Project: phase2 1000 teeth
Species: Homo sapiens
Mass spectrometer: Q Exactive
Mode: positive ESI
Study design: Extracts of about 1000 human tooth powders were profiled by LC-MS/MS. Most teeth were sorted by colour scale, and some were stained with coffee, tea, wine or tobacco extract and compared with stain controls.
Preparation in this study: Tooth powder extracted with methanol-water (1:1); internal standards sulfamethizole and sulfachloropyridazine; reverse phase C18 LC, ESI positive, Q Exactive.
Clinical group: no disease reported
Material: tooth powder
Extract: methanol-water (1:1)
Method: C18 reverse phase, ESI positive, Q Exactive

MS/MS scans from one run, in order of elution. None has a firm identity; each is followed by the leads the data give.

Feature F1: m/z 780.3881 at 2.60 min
strong (>30%): 681.320 780.389 [C37H55N7NaO10+ (precursor)]
medium (5-30%): 86.096 [C5H12N+] 409.220 455.228 552.280 570.294
weak (<5%): 120.081 [C8H10N+] 155.081 [C7H11N2O2+] 635.318
Call: Ion C37H55N7NaO10+, likely [M+Na]+ of C37H55N7O10; structure open. Likely class: Carboxylic acids and derivatives. A better scan would help confirm this.
Chance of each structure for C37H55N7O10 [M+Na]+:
- CC(NC(=O)C(N)C(C)C)C(=O)N1CCCC1C(=O)NC(Cc1ccccc1)C(=O)N1CCCC1C(=O)NC(CCC(=O)O)C(=O)NC(C(=O)O)C(C)C (in silico), p=0.19
- other, p=0.81

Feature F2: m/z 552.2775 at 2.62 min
strong (>30%): 439.194 552.277 [C27H39N5NaO6+ (precursor)]
medium (5-30%): 86.096 [C5H12N+] 296.136 342.142
weak (<5%): 110.071 120.081 [C8H10N+] 195.073 [C7H12N2NaO3+] 324.131 438.209 [C21H29N5NaO4+]
Call: [M+Na]+ of C27H39N5O6; a weak lead is CC(C)CC(NC(=O)C1CCCN1C(=O)C(Cc1ccccc1)NC(=O)C1CCCN1C(=O)CN)C(=O)O or something close to it. Likely class: Polypeptides.
Chance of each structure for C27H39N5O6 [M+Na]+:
- CCC(C)C(NC(=O)C1CCCN1C(=O)C(Cc1ccccc1)NC(=O)C1CCCN1C(=O)CN)C(=O)O, p=0.30
- CC(C)CC(NC(=O)C1CCCN1C(=O)C(Cc1ccccc1)NC(=O)C1CCCN1C(=O)CN)C(=O)O, p=0.19
- other, p=0.51

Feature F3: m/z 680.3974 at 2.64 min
strong (>30%): 244.129
medium (5-30%): 86.096 [C5H12N+] 147.076 [C5H11N2O3+] 169.133 [C9H17N2O+] 197.128 [C10H17N2O2+] 227.102 338.206
weak (<5%): 120.081 130.050 [C5H8NO3+] 440.253 [C25H34N3O4+]
Call: Ion C32H54N7O9+, likely [M+H]+ of C32H53N7O9; structure open. A better scan would help confirm this.

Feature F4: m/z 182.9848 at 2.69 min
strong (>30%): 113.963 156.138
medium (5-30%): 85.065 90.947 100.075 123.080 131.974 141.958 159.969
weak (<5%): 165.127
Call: Likely inorganic or metal-containing ion.

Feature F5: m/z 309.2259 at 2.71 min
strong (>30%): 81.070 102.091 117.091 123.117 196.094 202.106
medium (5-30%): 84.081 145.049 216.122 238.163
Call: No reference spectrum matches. Formula: undetermined. Low-mass fragments fit 123.117 C9H15+, 84.081 C5H10N+, 81.070 C6H9+.

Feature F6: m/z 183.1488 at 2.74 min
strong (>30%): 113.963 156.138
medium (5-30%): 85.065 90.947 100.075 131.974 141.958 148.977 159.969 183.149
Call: Ion C10H19N2O+, likely [M+H]+ of C10H18N2O; structure open.

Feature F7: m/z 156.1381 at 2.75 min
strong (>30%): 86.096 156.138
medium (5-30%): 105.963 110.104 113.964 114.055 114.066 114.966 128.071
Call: Ion formula probably C9H18NO+.

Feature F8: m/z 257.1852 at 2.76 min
strong (>30%): 139.075 [C8H11O2+] 195.138 [C12H19O2+] 240.159 [C13H22NO3+] 241.143
medium (5-30%): 111.080 [C7H11O+] 151.148 [C11H19+] 223.132
weak (<5%): 95.085 143.082 212.147
Call: Ion C13H25N2O3+, likely [M+NH4]+ of C13H21NO3; structure open.

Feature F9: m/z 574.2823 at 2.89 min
strong (>30%): 123.117 [C9H15+] 159.065 [C7H11O4+] 216.123 [C10H18NO4+] 360.165 [C16H26NO8+] 574.280 [C27H44NO12+ (precursor)]
medium (5-30%): 81.070 [C6H9+] 84.081 [C5H10N+] 99.044 [C5H7O2+] 102.091 [C5H12NO+] 115.039 [C5H7O3+]
Call: Ion formula probably C27H44NO12+.

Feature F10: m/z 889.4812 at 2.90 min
strong (>30%): 155.081 [C7H11N2O2+] 217.133 [C13H17N2O+] 229.154 [C11H21N2O3+] 383.228
medium (5-30%): 136.076 [C8H10NO+] 235.143 [C13H19N2O2+] 245.128 [C14H17N2O2+] 263.138 [C14H19N2O3+] 286.175 627.349
Call: [M+H]+ of C46H64N8O10; a weak lead is CCC(C)C(NC(=O)C1CCCN1C(=O)CNC(=O)C1CCCN1C(=O)C(Cc1ccccc1)NC(=O)C1CCCN1C(=O)C(Cc1ccc(O)cc1)NC(=O)C(N)C(C)C)C(=O)O or something close to it. Likely class: Carboxylic acids and derivatives.
Chance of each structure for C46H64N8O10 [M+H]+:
- CCC(C)C(NC(=O)C1CCCN1C(=O)CNC(=O)C1CCCN1C(=O)C(Cc1ccccc1)NC(=O)C1CCCN1C(=O)C(Cc1ccc(O)cc1)NC(=O)C(N)C(C)C)C(=O)O, p=0.37
- CCC(C)C(NC(=O)C1CCCN1C(=O)CNC(=O)C1CCCN1C(=O)C(Cc1ccccc1)NC(=O)C1CCCN1C(=O)C(NC(=O)C(N)Cc1ccc(O)cc1)C(C)C)C(=O)O (in silico), p=0.03
- other, p=0.60

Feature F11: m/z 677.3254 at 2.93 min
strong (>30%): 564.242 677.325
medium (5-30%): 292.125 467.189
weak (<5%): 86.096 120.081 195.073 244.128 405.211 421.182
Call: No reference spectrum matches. Formula: undetermined. Low-mass fragments fit 120.081 C8H10N+, 86.096 C5H12N+.

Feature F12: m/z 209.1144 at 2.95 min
strong (>30%): 209.115 [C10H18NaO3+ (precursor)]
medium (5-30%): 84.960 95.085 [C7H11+] 107.085 [C8H11+] 121.101 [C9H13+] 135.117 [C10H15+] 149.132 163.111 191.106 191.143
Call: Ion formula probably C10H18NaO3+.
Chance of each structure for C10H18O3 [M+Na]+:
- 10-oxocapric acid, O=CCCCCCCCCC(=O)O, p=0.09
- 9-oxo capric acid, CC(=O)CCCCCCCC(=O)O, p=0.06
- other, p=0.85

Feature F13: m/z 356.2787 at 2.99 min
strong (>30%): 356.279 [C20H38NO4+ (precursor)]
medium (5-30%): 81.070 [C6H9+] 123.117 [C9H15+]
weak (<5%): 86.096 [C5H12N+] 95.085 [C7H11+] 98.096 [C6H12N+] 154.159 [C10H20N+] 203.128 [C10H19O4+]
Call: [M+H]+ of C20H37NO4; a weak lead is CN1C(C)(C)CC(OC(=O)CCCCCCCCC(=O)O)CC1(C)C or something close to it. Likely class: Fatty Acyls.
Chance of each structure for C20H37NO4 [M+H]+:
- CN1C(C)(C)CC(OC(=O)CCCCCCCCC(=O)O)CC1(C)C, p=0.41
- CN1CCC(OC(=O)CCCCCCCCC(=O)O)C(C)(C)C1(C)C, p=0.09
- CN1C(C)(C)CCC(OC(=O)CCCCCCCCC(=O)O)C1(C)C, p=0.04
- other, p=0.46

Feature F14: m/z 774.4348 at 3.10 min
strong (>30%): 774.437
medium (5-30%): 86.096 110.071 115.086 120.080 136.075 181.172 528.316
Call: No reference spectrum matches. Formula: undetermined. Low-mass fragments fit 120.080 C8H10N+, 115.086 C5H11N2O+, 86.096 C5H12N+.

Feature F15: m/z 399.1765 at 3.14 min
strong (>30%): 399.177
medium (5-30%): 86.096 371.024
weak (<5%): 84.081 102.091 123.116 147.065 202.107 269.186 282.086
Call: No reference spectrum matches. Formula: undetermined. Low-mass fragments fit 123.116 C9H15+, 86.096 C5H12N+, 84.081 C5H10N+.

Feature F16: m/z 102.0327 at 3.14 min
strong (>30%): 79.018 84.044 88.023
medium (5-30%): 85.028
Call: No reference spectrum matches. Formula: undetermined. Low-mass fragments fit 85.028 C4H5O2+.

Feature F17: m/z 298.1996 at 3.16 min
strong (>30%): 109.101 [C8H13+] 167.143 [C11H19O+]
medium (5-30%): 99.080 [C6H11O+] 100.039 [C4H6NO2+] 115.039 [C5H7O3+] 132.065 [C5H10NO3+] 149.132 [C11H17+] 298.201 [C16H28NO4+ (precursor)]
weak (<5%): 107.085 123.117
Call: Ion formula probably C16H28NO4+.

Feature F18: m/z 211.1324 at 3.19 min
strong (>30%): 81.070 [C6H9+] 119.085 [C9H11+] 123.117 [C9H15+] 147.117 [C11H15+]
medium (5-30%): 91.054 [C7H7+] 105.070 [C8H9+] 121.101 [C9H13+] 157.101 [C12H13+] 165.127 [C11H17O+] 175.111 [C12H15O+]
Call: A weak lead: FA 12:2;O2, C12H20O4, [M+H-H2O]+.

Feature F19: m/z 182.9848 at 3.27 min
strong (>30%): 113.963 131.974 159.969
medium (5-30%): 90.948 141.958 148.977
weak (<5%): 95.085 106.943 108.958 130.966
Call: Likely inorganic or metal-containing ion.

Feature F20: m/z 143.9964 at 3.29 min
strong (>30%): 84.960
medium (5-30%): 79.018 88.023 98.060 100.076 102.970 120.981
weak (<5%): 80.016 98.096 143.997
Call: Likely calcium adduct ion: CaC3H6NO3+.

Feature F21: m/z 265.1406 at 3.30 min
strong (>30%): 265.140 [C13H22NaO4+ (precursor)]
medium (5-30%): 107.085 [C8H11+] 135.080 [C9H11O+]
weak (<5%): 95.049 [C6H7O+] 95.085 [C7H11+] 109.065 [C7H9O+] 119.086 [C9H11+] 147.116 [C11H15+] 247.130 [C13H20NaO3+] 247.168
Call: Ion formula probably C13H22NaO4+.

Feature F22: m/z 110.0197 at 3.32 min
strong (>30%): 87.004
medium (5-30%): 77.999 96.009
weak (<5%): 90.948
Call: Likely magnesium adduct ion: MgC2H4N3O+.

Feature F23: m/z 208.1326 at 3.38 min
strong (>30%): 120.081 [C8H10N+]
medium (5-30%): 84.960 143.997 208.132 [C12H18NO2+ (precursor)]
weak (<5%): 102.970 120.981 125.986 180.174
Call: Ion formula probably C12H18NO2+.

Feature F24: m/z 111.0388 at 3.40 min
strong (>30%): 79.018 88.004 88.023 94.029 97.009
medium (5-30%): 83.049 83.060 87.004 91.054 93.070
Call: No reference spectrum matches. Formula: undetermined.

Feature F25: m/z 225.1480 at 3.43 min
strong (>30%): 81.070 [C6H9+] 95.085 [C7H11+] 137.132 [C10H17+] 141.091 [C8H13O2+] 161.132 [C12H17+] 165.127 [C11H17O+] 179.060 207.055 207.137 [C13H19O2+] 225.149 [C13H21O3+ (precursor)]
Call: Ion formula C13H21O3+; adduct and structure open.

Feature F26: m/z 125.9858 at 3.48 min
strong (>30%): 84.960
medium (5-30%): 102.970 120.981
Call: Likely calcium adduct ion: CaC3H4NO2+.

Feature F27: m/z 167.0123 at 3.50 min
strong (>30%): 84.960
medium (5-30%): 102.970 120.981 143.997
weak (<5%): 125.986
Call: Likely inorganic or metal-containing ion.

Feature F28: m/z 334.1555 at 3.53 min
strong (>30%): 91.054 [C7H7+] 242.094 [C12H17ClNO2+] 334.157 [C19H25ClNO2+ (precursor)]
weak (<5%): 102.091 113.060 155.026 193.138
Call: Ion formula probably C19H25ClNO2+.

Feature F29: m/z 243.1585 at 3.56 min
strong (>30%): 161.132 [C12H17+] 179.143 [C12H19O+] 199.132 [C11H19O3+] 243.159 [C13H23O4+ (precursor)]
medium (5-30%): 81.070 [C6H9+] 95.085 [C7H11+] 109.101 [C8H13+] 119.085 [C9H11+] 171.116 [C13H15+] 189.127 [C13H17O+]
Call: A weak lead: FA 13:2;O2, C13H22O4, [M+H]+.

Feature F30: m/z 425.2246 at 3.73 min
strong (>30%): 339.188 [C15H28N2NaO5+] 425.225 [C19H34N2NaO7+ (precursor)]
medium (5-30%): 113.059 [C6H9O2+]
weak (<5%): 255.170 277.151 317.206 337.209 [C16H30N2NaO4+] 381.235 [C18H34N2NaO5+]
Call: Ion C19H34N2NaO7+, likely [M+Na]+ of C19H34N2O7; structure open. Likely class: Carboxylic acids and derivatives.
Chance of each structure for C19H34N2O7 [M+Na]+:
- C=C(C)C(=O)OCCOC(=O)NCC(C)(C)CC(C)CCNC(=O)OCCO, p=0.11
- C=C(C)C(=O)OCCOC(=O)NCCC(C)CC(C)(C)CNC(=O)OCCO, p=0.09
- C=C(C)C(=O)OCCOC(=O)NCC(C)CC(C)(C)CCNC(=O)OCCO (in silico), p=0.07
- C=C(C)C(=O)OCCOC(=O)NCCC(C)(C)CC(C)CNC(=O)OCCO (in silico), p=0.06
- other, p=0.67
